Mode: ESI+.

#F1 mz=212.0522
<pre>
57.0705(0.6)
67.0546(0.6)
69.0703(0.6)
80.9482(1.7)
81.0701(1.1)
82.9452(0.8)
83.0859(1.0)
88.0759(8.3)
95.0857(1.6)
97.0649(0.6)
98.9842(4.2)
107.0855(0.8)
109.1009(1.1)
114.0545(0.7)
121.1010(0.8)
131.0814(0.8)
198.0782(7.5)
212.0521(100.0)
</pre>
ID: Low-mass fragments fit 114.0545 C5H8NO2+, 88.0759 C4H10NO+. No formula scored well. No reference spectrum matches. RT = 2.2 min

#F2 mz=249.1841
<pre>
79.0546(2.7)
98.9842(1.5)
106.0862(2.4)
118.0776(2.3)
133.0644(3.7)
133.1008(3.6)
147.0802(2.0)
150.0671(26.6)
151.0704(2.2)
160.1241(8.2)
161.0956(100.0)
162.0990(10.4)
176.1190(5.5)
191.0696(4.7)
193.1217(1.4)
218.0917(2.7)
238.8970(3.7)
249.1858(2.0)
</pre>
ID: Likely formula C16H24O2 ([M+H]+, ion C16H25O2+). RT = 2.2 min.
Peaks:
  150.0671 C9H10O2+•
  161.0956 C11H13O+ (C5H12O lost)
  249.1858 precursor

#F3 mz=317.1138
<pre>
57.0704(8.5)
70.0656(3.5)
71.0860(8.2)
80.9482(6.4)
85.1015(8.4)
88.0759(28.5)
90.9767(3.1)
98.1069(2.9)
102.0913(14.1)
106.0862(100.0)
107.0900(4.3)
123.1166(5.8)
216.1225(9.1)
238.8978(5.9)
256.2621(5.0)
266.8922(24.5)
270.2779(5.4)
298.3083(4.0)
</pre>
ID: Low-mass fragments fit 106.0862 C4H12NO2+, 102.0913 C5H12NO+, 88.0759 C4H10NO+, 85.1015 C6H13+, 71.0860 C5H11+, 57.0704 C4H9+. No formula scored well. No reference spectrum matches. RT = 2.2 min

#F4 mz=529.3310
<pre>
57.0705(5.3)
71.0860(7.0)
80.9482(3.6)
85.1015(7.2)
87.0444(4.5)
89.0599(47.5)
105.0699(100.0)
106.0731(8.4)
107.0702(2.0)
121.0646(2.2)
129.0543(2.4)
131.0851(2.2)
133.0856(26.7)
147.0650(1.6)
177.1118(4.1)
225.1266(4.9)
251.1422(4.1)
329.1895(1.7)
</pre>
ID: Low-mass fragments fit 133.0856 C6H13O3+, 105.0699 C8H9+, 89.0599 C4H9O2+, 85.1015 C6H13+, 71.0860 C5H11+. Candidate ion formulas, none certain: C23H49N2O11+ 0.12. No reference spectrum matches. RT = 2.2 min

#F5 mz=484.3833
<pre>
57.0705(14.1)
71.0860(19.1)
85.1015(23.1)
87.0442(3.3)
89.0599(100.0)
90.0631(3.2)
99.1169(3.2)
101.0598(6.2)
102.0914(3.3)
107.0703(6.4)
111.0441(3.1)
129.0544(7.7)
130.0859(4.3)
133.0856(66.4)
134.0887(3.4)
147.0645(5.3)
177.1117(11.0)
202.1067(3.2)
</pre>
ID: Tentatively CCCCCCCCCCOCCOCCOCCOCCOCCOCCOCCO or a related isomer (C24H50O8, [M+NH4]+). Likely class: Organooxygen compounds. RT = 2.2 min.
Possible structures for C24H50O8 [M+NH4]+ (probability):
  CCCCCCCCCCOCCOCCOCCOCCOCCOCCOCCO (0.65)
  not listed (0.35)
Peaks:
  57.0705 C4H9+
  71.0860 C5H11+
  85.1015 C6H13+
  89.0599 C4H9O2+
  101.0598 C5H9O2+
  107.0703 C4H11O3+
  129.0544 C6H9O3+
  133.0856 C6H13O3+
  147.0645 C6H11O4+
  177.1117 C8H17O4+

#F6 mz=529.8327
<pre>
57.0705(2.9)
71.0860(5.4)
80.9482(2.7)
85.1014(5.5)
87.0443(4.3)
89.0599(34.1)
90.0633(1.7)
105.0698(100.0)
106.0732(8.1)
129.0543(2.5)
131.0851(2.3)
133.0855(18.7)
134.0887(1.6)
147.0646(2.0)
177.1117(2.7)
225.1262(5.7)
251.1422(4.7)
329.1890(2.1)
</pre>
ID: Low-mass fragments fit 133.0855 C6H13O3+, 105.0698 C8H9+, 89.0599 C4H9O2+, 85.1014 C6H13+, 71.0860 C5H11+. No formula scored well. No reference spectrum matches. RT = 2.2 min

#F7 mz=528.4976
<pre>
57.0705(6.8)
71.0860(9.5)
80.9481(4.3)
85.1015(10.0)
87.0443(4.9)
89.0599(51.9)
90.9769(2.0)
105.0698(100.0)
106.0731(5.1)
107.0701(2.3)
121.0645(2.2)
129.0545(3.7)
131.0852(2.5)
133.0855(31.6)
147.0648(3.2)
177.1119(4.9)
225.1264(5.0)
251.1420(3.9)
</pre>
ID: Best ion formula, uncertain: C32H66NO4+. This ion alone may not settle the call. RT = 2.2 min.
Peaks:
  57.0705 C4H9+
  71.0860 C5H11+
  85.1015 C6H13+
  87.0443 C4H7O2+
  105.0698 C8H9+

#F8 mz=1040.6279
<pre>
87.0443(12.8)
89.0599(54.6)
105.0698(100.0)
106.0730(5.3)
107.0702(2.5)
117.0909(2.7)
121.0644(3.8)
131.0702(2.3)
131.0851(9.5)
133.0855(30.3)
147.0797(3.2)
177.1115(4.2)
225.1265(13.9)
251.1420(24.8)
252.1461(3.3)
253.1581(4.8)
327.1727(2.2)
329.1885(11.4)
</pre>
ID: Low-mass fragments fit 133.0855 C6H13O3+, 131.0851 C10H11+, 105.0698 C8H9+, 89.0599 C4H9O2+, 87.0443 C4H7O2+. No formula scored well. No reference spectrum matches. RT = 2.2 min

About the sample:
Acquired on: Q Exactive Plus
Study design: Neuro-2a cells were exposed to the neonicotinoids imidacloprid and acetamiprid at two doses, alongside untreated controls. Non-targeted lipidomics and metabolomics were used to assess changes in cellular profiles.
Run type: pooled QC
Project: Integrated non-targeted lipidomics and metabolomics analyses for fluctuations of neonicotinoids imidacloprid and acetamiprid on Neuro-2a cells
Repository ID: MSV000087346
